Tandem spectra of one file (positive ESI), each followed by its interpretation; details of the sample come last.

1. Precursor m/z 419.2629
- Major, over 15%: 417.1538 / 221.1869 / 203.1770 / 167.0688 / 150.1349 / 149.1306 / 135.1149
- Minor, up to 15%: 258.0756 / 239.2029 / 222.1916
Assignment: Small ions: 149.1306 C11H17+. RT 3.0 min.

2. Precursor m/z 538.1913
- Major, over 15%: 290.1374 [C16H20NO4+] / 273.1308 / 272.1263 [C16H18NO3+]
- Minor, up to 15%: 538.1938 [C25H32NO12+ precursor] / 291.1434 / 254.1172 [C16H16NO2+] / 244.1315 [C15H18NO2+] / 213.0874 / 202.0833 / 172.0743 [C11H10NO+]
Assignment: C25H32NO12+; most likely C25H31NO12 as [M+H]+. No structure assigned. RT 3.2 min.

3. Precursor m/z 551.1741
- Major, over 15%: 207.0635 [C11H11O4+] / 175.0382 [C10H7O3+] / 165.0553
- Minor, up to 15%: 369.1153 [C17H21O9+] / 351.0992 / 208.0667 / 176.0391 / 147.0426 [C9H7O2+] / 137.0588 [C8H9O2+] / 119.0480 [C8H7O+]
Assignment: C26H31O13+; most likely C26H30O13 as [M+H]+. No structure assigned. RT 3.2 min.

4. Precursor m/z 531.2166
- Major, over 15%: 288.1196 [C16H18NO4+] / 267.1400 / 266.1381 [C14H20NO4+] / 220.1313 [C13H18NO2+] / 207.0634 [C11H11O4+] / 192.1375 [C12H18NO+]
- Minor, up to 15%: 248.1284 / 206.1167 [C12H16NO2+] / 203.1798 / 175.0396
Assignment: Best ion formula, uncertain: C23H35N2O12+. Another ion of the same compound would help confirm this. RT 3.3 min.

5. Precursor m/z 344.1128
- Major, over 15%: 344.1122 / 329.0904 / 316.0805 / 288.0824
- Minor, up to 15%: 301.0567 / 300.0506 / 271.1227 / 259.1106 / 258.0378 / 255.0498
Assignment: Neutral losses: C2H4 to 316.0805. RT 3.8 min.

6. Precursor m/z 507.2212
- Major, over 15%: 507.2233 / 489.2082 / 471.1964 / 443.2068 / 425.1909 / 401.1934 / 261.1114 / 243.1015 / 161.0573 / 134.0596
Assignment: Neutral losses: H2O to 489.2082, CH2O2 + H2O to 443.2068. RT 3.9 min.

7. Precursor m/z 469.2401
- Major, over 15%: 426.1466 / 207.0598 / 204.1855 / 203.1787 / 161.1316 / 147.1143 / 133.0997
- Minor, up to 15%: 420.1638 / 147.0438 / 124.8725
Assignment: Best ion formula, uncertain: C24H37O9+. RT 4.0 min.

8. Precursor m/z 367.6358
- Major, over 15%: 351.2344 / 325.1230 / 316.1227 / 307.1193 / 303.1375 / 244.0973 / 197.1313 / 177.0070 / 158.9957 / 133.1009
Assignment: Small ions: 133.1009 C10H13+. RT 4.2 min.

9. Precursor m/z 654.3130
- Major, over 15%: 637.2842 [C38H41N2O7+ (NH3 lost)] / 476.2304 [C31H30N3O2+] / 475.2337 [C32H31N2O2+] / 415.2119
- Minor, up to 15%: 638.2850 / 469.1923 [C25H29N2O7+] / 397.2022 [C27H27NO2+•] / 395.2255 / 379.2452 [C22H35O5+] / 371.1797 [C17H27N2O7+]
Assignment: Best ion formula, uncertain: C38H44N3O7+. RT 4.3 min.

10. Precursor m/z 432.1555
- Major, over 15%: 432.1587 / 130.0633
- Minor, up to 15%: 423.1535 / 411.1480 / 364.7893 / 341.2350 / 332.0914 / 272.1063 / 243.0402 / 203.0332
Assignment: Small ions: 130.0633 C9H8N+. Often a marker: 130.0633 (indole methylene); isomers are possible. RT 4.6 min.

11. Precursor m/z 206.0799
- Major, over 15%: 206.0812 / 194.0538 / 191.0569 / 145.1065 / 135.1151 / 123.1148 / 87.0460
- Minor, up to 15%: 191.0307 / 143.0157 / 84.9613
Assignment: Best ion formula, uncertain: C11H12NO3+. Some main peaks are unassigned, so the spectrum may be mixed. RT 4.7 min.

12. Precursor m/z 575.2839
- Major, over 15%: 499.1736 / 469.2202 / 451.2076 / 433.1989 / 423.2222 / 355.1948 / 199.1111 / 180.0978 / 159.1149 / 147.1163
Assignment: Small ions: 159.1149 C12H15+, 147.1163 C11H15+. RT 4.8 min.

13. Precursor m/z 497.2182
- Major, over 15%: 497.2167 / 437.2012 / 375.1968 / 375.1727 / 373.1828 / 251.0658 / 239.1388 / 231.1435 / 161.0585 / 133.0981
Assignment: Not annotated. RT 5.1 min.

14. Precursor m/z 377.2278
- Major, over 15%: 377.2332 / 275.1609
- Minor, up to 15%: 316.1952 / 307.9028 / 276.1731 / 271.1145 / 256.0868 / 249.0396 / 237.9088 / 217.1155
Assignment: Best ion formula, uncertain: C20H34NaO5+. RT 5.2 min.

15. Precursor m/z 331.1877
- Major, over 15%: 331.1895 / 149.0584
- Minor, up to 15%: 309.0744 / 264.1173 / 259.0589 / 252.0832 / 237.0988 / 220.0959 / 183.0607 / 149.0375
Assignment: Best ion formula, uncertain: C20H27O4+. RT 5.7 min.

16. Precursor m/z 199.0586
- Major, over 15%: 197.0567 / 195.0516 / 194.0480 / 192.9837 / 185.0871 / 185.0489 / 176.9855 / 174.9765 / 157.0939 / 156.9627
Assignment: Best ion formula, uncertain: C9H11O5+. Some main peaks are unassigned, so the spectrum may be mixed. RT 5.8 min.

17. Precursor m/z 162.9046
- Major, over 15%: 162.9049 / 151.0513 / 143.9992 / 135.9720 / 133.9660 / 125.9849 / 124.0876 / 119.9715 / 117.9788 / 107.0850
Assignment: Unknown. RT 10.7 min.

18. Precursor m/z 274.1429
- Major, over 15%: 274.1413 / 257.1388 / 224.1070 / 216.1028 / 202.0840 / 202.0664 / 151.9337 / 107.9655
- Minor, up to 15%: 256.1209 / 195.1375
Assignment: Best ion formula, uncertain: C16H20NO3+. RT 12.5 min.

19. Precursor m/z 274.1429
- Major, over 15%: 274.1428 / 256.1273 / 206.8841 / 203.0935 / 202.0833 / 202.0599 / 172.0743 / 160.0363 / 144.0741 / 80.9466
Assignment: Best ion formula, uncertain: C16H20NO3+. RT 14.4 min.

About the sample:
Species: Citrus sinensis
MS platform: maXis 4G
Preparation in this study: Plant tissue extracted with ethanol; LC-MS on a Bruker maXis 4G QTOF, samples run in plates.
Strain: Temple
Material: Roots
Genotype: rootstock: Cleopatra Mandarin
Hlb disease rating: 3
Data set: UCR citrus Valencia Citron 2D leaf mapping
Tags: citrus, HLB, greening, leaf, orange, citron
